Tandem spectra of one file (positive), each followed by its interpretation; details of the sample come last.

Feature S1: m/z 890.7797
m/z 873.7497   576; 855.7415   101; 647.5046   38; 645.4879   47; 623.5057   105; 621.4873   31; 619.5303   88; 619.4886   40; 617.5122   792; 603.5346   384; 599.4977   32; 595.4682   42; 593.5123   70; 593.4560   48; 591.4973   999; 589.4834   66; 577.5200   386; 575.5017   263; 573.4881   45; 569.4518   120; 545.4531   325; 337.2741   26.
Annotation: Tentative composition C55H104NO7+. Elutes at 9.6 min.
Assigned peaks: 873.7497 C55H101O7+ (NH3 lost); 855.7415 C55H99O6+ (H2O + NH3 lost); 619.5303 C39H71O5+; 617.5122 C39H69O5+; 603.5346 C39H71O4+; 593.5123 C37H69O5+; 591.4973 C37H67O5+; 589.4834 C37H65O5+; 577.5200 C37H69O4+; 575.5017 C37H67O4+; 573.4881 C37H65O4+; 545.4531 C35H61O4+

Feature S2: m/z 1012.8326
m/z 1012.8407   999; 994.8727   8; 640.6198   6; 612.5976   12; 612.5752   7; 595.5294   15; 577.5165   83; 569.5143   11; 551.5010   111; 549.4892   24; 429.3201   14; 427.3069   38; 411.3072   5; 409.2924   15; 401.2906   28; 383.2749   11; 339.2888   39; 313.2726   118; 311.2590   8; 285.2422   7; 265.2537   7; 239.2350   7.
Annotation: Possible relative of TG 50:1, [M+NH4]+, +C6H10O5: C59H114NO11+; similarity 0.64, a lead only. Elutes at 9.6 min.

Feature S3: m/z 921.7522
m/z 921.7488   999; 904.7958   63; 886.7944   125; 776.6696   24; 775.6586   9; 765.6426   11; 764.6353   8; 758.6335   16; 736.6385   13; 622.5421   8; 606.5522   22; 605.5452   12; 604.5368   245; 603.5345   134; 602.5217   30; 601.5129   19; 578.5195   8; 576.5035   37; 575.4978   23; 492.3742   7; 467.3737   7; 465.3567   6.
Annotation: Tentative composition C57H102NaO7+. Elutes at 9.7 min.
Assigned peaks: 921.7488 precursor; 605.5452 C37H74NaO4+; 601.5129 C37H70NaO4+; 575.4978 C35H68NaO4+

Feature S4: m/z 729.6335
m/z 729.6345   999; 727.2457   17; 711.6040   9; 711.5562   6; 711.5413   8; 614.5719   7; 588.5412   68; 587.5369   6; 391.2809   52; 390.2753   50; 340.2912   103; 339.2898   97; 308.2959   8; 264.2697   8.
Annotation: The ion is C45H86NaO5+. Class: Glycerolipids. This ion alone may not settle the call. Confidence 0.95. Elutes at 9.7 min.
Assigned peaks: 729.6345 precursor; 391.2809 C22H40NaO4+; 339.2898 C21H39O3+

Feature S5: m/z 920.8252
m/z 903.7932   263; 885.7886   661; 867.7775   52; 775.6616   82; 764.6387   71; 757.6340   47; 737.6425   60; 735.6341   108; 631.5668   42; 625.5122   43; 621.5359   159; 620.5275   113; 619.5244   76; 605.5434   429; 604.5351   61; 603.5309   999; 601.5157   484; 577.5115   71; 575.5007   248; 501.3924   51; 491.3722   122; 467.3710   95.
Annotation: Tentative composition C57H110NO7+. Elutes at 9.7 min.
Assigned peaks: 885.7886 C57H105O6+ (H2O + NH3 lost); 867.7775 C57H103O5+ (2 H2O + NH3 lost); 764.6387 C46H86NO7+; 735.6341 C45H85NO6+•; 631.5668 C41H75O4+; 620.5275 C38H70NO5+; 603.5309 C39H71O4+; 575.5007 C37H67O4+; 501.3924 C32H53O4+; 491.3722 C30H51O5+; 467.3710 C28H51O5+

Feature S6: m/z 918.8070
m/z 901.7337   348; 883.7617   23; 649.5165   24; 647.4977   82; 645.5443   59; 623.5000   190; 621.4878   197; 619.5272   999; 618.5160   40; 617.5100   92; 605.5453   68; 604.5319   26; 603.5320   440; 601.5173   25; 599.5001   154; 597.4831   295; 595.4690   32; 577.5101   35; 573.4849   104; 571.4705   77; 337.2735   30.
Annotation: Tentative composition C57H108NO7+. Elutes at 9.8 min.
Assigned peaks: 645.5443 C41H73O5+; 619.5272 C39H71O5+; 617.5100 C39H69O5+; 603.5320 C39H71O4+; 573.4849 C37H65O4+

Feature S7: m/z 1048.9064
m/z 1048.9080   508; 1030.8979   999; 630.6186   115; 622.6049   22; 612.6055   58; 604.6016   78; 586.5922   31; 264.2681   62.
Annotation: Tentative composition C64H122NO9+. Class: Sphingolipids. Confidence 0.89. Elutes at 9.9 min.
Assigned peaks: 1048.9080 precursor; 1030.8979 C64H120NO8+ (H2O lost); 630.6186 C42H80NO2+; 612.6055 C42H78NO+; 604.6016 C40H78NO2+; 264.2681 C18H34N+

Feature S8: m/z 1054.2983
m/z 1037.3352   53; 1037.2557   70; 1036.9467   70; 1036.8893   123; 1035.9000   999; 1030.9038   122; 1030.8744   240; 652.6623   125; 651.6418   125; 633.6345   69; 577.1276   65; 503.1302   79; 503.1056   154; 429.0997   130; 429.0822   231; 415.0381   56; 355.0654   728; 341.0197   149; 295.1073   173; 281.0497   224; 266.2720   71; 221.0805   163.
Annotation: Reads as siloxane background ion. Confidence 0.95. Elutes at 9.9 min.

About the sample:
Species: Mus musculus
Study design: Male C57BL6 mice were fed control or high-fat diet, some given streptozotocin, and some switched back from high-fat to control chow (diet reversal). Plasma, sciatic nerve and dorsal root ganglia were collected at 16 or 24 weeks of age to study effects on neuropathy by lipidomics.
Time: 24 weeks of age
Material: sciatic nerve
Strain: C57BL/6
Treatment: high-fat diet plus streptozotocin
Data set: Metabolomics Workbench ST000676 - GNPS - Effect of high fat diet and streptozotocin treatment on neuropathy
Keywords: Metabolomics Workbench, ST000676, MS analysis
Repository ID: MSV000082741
